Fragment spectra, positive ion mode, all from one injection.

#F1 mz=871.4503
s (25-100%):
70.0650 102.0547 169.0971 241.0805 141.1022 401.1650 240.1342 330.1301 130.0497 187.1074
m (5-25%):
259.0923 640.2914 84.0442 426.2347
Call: Tentative composition C40H64N8NaO12+. This ion alone may not settle the call. Elutes at 213 s.
Peaks: 259.0923 = C10H15N2O6+; 241.0805 = C9H10N6NaO+; 240.1342 = C11H18N3O3+; 187.1074 = C8H15N2O3+; 169.0971 = C8H13N2O2+; 141.1022 = C7H13N2O+; 130.0497 = C5H8NO3+; 102.0547 = C4H8NO2+; 84.0442 = C4H6NO+; 70.0650 = C4H8N+

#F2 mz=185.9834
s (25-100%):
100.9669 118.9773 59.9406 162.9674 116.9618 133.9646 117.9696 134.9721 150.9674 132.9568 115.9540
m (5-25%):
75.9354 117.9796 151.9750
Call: Reads as inorganic or metal-containing ion. Elutes at 214 s.

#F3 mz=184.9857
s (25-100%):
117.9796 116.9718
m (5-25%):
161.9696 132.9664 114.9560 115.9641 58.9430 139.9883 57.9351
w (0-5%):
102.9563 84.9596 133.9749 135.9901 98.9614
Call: Reads as inorganic or metal-containing ion. Elutes at 217 s.

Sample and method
Organism or sample type: Mus musculus
Mass spectrometer: Q Exactive
Study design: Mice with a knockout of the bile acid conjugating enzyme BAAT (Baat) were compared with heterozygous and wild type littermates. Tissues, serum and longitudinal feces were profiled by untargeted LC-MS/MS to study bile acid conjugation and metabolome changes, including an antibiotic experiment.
Sample metadata: material: jejunum; extract: 70% methanol; genotype: wild type
Dataset: BAAT knockout mouse metabolome
MassIVE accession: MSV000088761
